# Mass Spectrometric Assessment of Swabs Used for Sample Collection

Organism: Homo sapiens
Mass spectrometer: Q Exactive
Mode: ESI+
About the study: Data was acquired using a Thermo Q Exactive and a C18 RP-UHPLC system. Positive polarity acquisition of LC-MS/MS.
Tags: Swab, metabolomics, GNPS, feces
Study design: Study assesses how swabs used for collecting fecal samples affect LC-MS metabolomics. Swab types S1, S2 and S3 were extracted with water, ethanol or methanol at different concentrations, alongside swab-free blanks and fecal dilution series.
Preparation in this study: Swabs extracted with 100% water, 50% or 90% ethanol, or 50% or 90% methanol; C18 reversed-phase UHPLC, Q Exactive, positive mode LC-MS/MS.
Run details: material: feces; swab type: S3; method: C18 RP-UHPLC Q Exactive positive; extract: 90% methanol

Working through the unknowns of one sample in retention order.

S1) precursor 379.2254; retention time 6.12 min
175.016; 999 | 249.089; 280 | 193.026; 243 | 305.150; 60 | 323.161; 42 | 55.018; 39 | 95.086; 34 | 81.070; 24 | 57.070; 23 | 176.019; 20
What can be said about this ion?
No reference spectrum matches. Candidate ion formulas, none certain: C18H36O6P+ 0.09.

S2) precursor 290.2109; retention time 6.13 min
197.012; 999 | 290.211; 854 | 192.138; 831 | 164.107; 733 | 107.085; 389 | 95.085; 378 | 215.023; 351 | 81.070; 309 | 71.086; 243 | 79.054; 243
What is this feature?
The ion is C18H28NO2+.
Peaks:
  71.086 C5H11+
  79.054 C6H7+
  81.070 C6H9+
  95.085 C7H11+
  107.085 C8H11+
  164.107 C10H14NO+
  192.138 C12H18NO+
  290.211 C18H28NO2+ (precursor)

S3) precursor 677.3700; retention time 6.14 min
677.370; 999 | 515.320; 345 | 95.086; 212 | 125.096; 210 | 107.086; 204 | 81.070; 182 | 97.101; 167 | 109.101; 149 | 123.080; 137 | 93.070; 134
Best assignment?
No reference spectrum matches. Candidate ion formulas, none certain: C40H53O9+ 0.21; C28H57N2O16+ 0.13. Losses from the precursor: C6H10O5 to 515.320. Fragments with one fitting formula: 123.080 C8H11O+, 109.101 C8H13+, 107.086 C8H11+, 97.101 C7H13+, 95.086 C7H11+, 93.070 C7H9+, 81.070 C6H9+.

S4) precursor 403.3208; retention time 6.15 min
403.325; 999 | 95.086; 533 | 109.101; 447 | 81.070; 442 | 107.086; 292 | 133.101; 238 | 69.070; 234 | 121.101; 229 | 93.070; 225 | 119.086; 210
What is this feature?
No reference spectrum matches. Formula: undetermined. Fragments with one fitting formula: 119.086 C9H11+, 109.101 C8H13+, 107.086 C8H11+, 95.086 C7H11+, 93.070 C7H9+, 81.070 C6H9+, 69.070 C5H9+.

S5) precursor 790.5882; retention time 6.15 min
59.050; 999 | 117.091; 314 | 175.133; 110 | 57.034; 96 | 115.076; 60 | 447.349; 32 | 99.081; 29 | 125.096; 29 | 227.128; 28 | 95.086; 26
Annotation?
Likely CC(O)COC(C)COC(C)COC(C)COC(C)COC(C)COC(C)COC(C)COC(C)COC(C)COC(C)COC(C)COC(C)CO (C39H80O14, [M+NH4]+). Likely class: Organooxygen compounds.
Candidates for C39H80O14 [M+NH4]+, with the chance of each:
  CC(O)COC(C)COC(C)COC(C)COC(C)COC(C)COC(C)COC(C)COC(C)COC(C)COC(C)COC(C)COC(C)CO, p=0.77
  not listed, p=0.23
Peaks:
  57.034 C3H5O+
  59.050 C3H7O+
  115.076 C6H11O2+
  117.091 C6H13O2+
  175.133 C9H19O3+

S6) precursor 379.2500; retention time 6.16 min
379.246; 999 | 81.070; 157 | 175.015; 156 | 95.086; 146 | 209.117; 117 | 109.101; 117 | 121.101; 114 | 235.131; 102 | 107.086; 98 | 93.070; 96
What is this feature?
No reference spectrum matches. Formula: undetermined. Fragments with one fitting formula: 109.101 C8H13+, 107.086 C8H11+, 95.086 C7H11+, 93.070 C7H9+, 81.070 C6H9+.

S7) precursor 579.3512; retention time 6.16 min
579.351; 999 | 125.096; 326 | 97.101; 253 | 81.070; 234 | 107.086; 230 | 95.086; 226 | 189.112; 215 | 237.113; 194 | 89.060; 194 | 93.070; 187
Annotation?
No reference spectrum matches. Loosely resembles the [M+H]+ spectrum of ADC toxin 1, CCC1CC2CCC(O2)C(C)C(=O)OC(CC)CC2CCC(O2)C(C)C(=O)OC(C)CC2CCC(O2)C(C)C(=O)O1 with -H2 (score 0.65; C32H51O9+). Candidate ion formulas, none certain: C32H51O9+ 0.44. Fragments with one fitting formula: 107.086 C8H11+, 97.101 C7H13+, 95.086 C7H11+, 93.070 C7H9+, 89.060 C4H9O2+, 81.070 C6H9+.

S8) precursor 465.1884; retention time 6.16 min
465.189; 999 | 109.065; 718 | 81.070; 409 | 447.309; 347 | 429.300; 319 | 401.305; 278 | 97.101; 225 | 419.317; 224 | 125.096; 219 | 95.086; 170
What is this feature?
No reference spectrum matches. Formula: undetermined. Fragments with one fitting formula: 109.065 C7H9O+, 97.101 C7H13+, 95.086 C7H11+, 81.070 C6H9+.

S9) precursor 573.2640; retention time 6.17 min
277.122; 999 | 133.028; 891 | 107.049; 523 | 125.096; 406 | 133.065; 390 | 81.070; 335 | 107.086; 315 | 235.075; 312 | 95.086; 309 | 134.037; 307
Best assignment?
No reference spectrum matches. Candidate ion formulas, none certain: C38H37O5+ 0.46. Fragments with one fitting formula: 107.086 C8H11+, 107.049 C7H7O+, 95.086 C7H11+, 81.070 C6H9+.

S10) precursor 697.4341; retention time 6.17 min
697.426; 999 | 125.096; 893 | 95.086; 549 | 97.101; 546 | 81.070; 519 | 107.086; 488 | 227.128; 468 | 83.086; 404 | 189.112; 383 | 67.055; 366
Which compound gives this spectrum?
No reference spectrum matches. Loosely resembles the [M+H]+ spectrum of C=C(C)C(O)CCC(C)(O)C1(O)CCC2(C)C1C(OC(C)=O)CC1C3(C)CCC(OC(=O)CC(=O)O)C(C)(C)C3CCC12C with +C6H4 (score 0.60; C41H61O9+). Candidate ion formulas, none certain: C34H65O14+ 0.15. Fragments with one fitting formula: 107.086 C8H11+, 97.101 C7H13+, 95.086 C7H11+, 83.086 C6H11+, 81.070 C6H9+, 67.055 C5H7+.

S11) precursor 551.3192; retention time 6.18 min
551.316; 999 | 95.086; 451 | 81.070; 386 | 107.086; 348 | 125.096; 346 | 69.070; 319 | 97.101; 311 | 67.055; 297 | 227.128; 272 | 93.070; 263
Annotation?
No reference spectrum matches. Candidate ion formulas, none certain: C30H47O9+ 0.25. Fragments with one fitting formula: 107.086 C8H11+, 97.101 C7H13+, 95.086 C7H11+, 93.070 C7H9+, 81.070 C6H9+, 69.070 C5H9+, 67.055 C5H7+.

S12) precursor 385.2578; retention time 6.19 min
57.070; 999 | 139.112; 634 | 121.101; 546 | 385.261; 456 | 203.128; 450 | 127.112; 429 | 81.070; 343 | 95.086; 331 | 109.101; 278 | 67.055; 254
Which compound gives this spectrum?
Ion formula probably C21H37O6+.
Peaks:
  57.070 C4H9+
  67.055 C5H7+
  81.070 C6H9+
  95.086 C7H11+
  109.101 C8H13+
  127.112 C8H15O+
  139.112 C9H15O+
  203.128 C10H19O4+
  385.261 C21H37O6+ (precursor)

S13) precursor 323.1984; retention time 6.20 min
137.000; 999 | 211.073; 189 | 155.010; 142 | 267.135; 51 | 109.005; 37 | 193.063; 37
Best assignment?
Likely butyl 3-dibutoxyphosphorylpropanoate, CCCCOC(=O)CCP(=O)(OCCCC)OCCCC (C15H31O5P, [M+H]+). Likely class: Organic phosphonic acids and derivatives.
Candidates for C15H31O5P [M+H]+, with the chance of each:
  butyl 3-dibutoxyphosphorylpropanoate, CCCCOC(=O)CCP(=O)(OCCCC)OCCCC, p=0.73
  not listed, p=0.27
Peaks:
  137.000 C3H6O4P+
  155.010 C3H8O5P+
  211.073 C7H16O5P+
  267.135 C11H24O5P+

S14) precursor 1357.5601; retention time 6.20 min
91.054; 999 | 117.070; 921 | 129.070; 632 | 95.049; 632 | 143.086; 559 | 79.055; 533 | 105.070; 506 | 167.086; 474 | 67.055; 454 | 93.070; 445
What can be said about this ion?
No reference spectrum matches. Formula: undetermined. Fragments with one fitting formula: 143.086 C11H11+, 129.070 C10H9+, 117.070 C9H9+, 105.070 C8H9+, 95.049 C6H7O+, 93.070 C7H9+, 91.054 C7H7+, 79.055 C6H7+, 67.055 C5H7+.

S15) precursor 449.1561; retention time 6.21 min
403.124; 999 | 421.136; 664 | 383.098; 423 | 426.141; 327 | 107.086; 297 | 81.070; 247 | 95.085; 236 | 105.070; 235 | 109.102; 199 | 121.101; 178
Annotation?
Ion formula probably C24H26NaO7+.
Peaks:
  81.070 C6H9+
  95.085 C7H11+
  105.070 C8H9+
  107.086 C8H11+
  109.102 C8H13+

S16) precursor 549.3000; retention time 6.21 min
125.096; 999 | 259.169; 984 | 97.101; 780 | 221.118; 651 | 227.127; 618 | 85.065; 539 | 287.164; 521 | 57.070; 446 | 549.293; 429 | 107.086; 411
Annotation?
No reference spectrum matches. Candidate ion formulas, none certain: C37H41O4+ 0.72. Top candidate: [M+H]+ of C37H40O4. Assuming C37H41O4+: main product ions: 287.164 C18H23O3+, 259.169 C17H23O2+, 227.127 C12H19O4+, 221.118 C13H17O3+, 107.086 C8H11+, 97.101 C7H13+, 85.065 C5H9O+, 57.070 C4H9+.

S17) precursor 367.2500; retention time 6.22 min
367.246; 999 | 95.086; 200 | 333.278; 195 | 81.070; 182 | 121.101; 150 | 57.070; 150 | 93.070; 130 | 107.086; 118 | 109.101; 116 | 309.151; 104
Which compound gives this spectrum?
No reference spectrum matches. Formula: undetermined. Fragments with one fitting formula: 109.101 C8H13+, 107.086 C8H11+, 95.086 C7H11+, 93.070 C7H9+, 81.070 C6H9+, 57.070 C4H9+.

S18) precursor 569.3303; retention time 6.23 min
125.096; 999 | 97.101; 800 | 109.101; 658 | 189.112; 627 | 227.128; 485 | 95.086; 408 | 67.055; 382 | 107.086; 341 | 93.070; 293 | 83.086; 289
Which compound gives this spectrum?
Ion formula probably C28H50NaO10+. The call may need more than this one scan.
Peaks:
  67.055 C5H7+
  83.086 C6H11+
  93.070 C7H9+
  95.086 C7H11+
  97.101 C7H13+
  107.086 C8H11+
  109.101 C8H13+
  189.112 C9H17O4+
  227.128 C12H19O4+

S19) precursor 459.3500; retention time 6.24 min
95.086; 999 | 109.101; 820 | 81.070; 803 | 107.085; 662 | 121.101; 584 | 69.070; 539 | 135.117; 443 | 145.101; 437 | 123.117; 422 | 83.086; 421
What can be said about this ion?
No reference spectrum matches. Formula: undetermined. Fragments with one fitting formula: 145.101 C11H13+, 135.117 C10H15+, 123.117 C9H15+, 109.101 C8H13+, 107.085 C8H11+, 95.086 C7H11+, 83.086 C6H11+, 81.070 C6H9+, 69.070 C5H9+.

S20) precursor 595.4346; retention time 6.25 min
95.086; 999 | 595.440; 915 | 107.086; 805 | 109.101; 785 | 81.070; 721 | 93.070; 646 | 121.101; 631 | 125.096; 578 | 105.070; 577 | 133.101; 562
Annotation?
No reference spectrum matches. Candidate ion formulas, none certain: C38H59O5+ 0.76. Assuming C38H59O5+: assigned ions: 109.101 C8H13+, 107.086 C8H11+, 105.070 C8H9+, 95.086 C7H11+, 93.070 C7H9+, 81.070 C6H9+.

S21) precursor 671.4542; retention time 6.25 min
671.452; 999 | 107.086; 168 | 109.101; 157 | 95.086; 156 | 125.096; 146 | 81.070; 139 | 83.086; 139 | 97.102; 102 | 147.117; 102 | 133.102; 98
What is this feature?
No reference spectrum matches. Candidate ion formulas, none certain: C40H63O8+ 0.19. Fragments with one fitting formula: 147.117 C11H15+, 109.101 C8H13+, 107.086 C8H11+, 97.102 C7H13+, 95.086 C7H11+, 83.086 C6H11+, 81.070 C6H9+.

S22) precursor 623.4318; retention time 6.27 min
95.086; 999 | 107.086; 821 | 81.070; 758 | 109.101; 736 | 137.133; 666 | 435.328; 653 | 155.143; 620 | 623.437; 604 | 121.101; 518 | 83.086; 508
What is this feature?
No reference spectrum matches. Candidate ion formulas, none certain: C39H59O6+ 0.33. Fragments with one fitting formula: 155.143 C10H19O+, 137.133 C10H17+, 109.101 C8H13+, 107.086 C8H11+, 95.086 C7H11+, 83.086 C6H11+, 81.070 C6H9+.

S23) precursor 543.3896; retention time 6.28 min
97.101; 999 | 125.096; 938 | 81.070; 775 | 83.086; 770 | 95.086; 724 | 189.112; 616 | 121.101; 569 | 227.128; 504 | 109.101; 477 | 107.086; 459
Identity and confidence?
Ion formula probably C30H55O8+.
Peaks:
  81.070 C6H9+
  83.086 C6H11+
  95.086 C7H11+
  97.101 C7H13+
  107.086 C8H11+
  109.101 C8H13+
  189.112 C9H17O4+
  227.128 C12H19O4+

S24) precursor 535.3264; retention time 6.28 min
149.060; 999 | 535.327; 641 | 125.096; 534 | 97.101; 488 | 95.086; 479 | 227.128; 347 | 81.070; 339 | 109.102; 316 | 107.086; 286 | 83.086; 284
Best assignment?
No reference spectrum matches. Candidate ion formulas, none certain: C30H47O8+ 0.86. Assuming C30H47O8+: fragments: 227.128 C12H19O4+, 149.060 C9H9O2+, 109.102 C8H13+, 107.086 C8H11+, 97.101 C7H13+, 95.086 C7H11+, 83.086 C6H11+, 81.070 C6H9+.

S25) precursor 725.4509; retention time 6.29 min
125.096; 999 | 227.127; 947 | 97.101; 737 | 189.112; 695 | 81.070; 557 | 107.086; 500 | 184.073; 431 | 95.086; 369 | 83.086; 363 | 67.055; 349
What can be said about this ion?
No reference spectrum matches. Formula: undetermined. Fragments with one fitting formula: 107.086 C8H11+, 97.101 C7H13+, 95.086 C7H11+, 83.086 C6H11+, 81.070 C6H9+, 67.055 C5H7+.

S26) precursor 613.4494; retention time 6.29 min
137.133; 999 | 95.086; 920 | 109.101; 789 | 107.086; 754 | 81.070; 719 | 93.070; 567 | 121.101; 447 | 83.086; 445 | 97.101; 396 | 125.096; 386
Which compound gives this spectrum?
Ion formula probably C38H61O6+.
Peaks:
  81.070 C6H9+
  83.086 C6H11+
  93.070 C7H9+
  95.086 C7H11+
  97.101 C7H13+
  107.086 C8H11+
  109.101 C8H13+
  137.133 C10H17+

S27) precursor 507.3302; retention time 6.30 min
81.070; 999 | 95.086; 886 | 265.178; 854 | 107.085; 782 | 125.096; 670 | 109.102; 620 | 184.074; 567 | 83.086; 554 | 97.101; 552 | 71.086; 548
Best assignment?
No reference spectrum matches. Formula: undetermined. Fragments with one fitting formula: 109.102 C8H13+, 107.085 C8H11+, 97.101 C7H13+, 95.086 C7H11+, 83.086 C6H11+, 81.070 C6H9+, 71.086 C5H11+.

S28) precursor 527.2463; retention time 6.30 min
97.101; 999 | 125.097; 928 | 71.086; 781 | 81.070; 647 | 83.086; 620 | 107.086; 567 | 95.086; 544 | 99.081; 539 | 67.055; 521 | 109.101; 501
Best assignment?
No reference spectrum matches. Candidate ion formulas, none certain: C26H39O11+ 0.22; C24H40NaO11+ 0.17. Fragments with one fitting formula: 109.101 C8H13+, 107.086 C8H11+, 99.081 C6H11O+, 97.101 C7H13+, 95.086 C7H11+, 83.086 C6H11+, 81.070 C6H9+, 71.086 C5H11+, 67.055 C5H7+.

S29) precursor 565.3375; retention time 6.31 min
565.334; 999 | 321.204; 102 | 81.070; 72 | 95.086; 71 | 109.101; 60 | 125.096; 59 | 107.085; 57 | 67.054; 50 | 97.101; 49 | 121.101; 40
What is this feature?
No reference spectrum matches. Formula: undetermined. Fragments with one fitting formula: 109.101 C8H13+, 107.085 C8H11+, 97.101 C7H13+, 95.086 C7H11+, 81.070 C6H9+, 67.054 C5H7+.

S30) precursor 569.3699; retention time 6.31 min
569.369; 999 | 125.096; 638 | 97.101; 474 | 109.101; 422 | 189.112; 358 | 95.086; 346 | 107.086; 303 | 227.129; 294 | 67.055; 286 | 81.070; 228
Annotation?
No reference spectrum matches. Candidate ion formulas, none certain: C31H53O9+ 0.27. Fragments with one fitting formula: 109.101 C8H13+, 107.086 C8H11+, 97.101 C7H13+, 95.086 C7H11+, 81.070 C6H9+, 67.055 C5H7+.

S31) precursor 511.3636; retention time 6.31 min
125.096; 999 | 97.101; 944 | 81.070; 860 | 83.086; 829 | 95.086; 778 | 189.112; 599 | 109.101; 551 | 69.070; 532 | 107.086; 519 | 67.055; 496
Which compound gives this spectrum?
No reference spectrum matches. Candidate ion formulas, none certain: C29H51O7+ 0.62. Top candidate: [M+H]+ of C29H50O7. Assuming C29H51O7+: assigned ions: 189.112 C9H17O4+, 109.101 C8H13+, 107.086 C8H11+, 97.101 C7H13+, 95.086 C7H11+, 83.086 C6H11+, 81.070 C6H9+, 69.070 C5H9+, 67.055 C5H7+.

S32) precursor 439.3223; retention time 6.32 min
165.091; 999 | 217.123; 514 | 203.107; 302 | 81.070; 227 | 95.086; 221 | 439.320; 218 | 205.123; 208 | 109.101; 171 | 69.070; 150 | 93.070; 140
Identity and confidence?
Ion formula probably C29H43O3+.
Peaks:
  69.070 C5H9+
  81.070 C6H9+
  93.070 C7H9+
  95.086 C7H11+
  109.101 C8H13+
  165.091 C10H13O2+
  203.107 C13H15O2+
  205.123 C13H17O2+
  217.123 C14H17O2+
  439.320 C29H43O3+ (precursor)

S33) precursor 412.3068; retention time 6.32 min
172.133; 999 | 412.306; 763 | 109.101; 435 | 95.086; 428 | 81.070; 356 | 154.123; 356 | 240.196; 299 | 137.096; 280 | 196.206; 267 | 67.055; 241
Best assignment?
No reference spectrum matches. Candidate ion formulas, none certain: C23H42NO5+ 0.88. Top candidate: [M+H]+ of C23H41NO5. Assuming C23H42NO5+: fragments: 240.196 C14H26NO2+, 196.206 C13H26N+, 172.133 C9H18NO2+, 154.123 C9H16NO+, 137.096 C9H13O+, 109.101 C8H13+, 95.086 C7H11+, 81.070 C6H9+, 67.055 C5H7+.

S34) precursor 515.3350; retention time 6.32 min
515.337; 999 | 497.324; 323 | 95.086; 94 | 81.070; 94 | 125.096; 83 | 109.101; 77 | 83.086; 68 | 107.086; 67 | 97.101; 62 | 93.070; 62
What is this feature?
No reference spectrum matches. Candidate ion formulas, none certain: C29H48NaO6+ 0.45; C26H52KO7+ 0.12. Losses from the precursor: H2O to 497.324. Fragments with one fitting formula: 109.101 C8H13+, 107.086 C8H11+, 97.101 C7H13+, 95.086 C7H11+, 93.070 C7H9+, 83.086 C6H11+, 81.070 C6H9+.
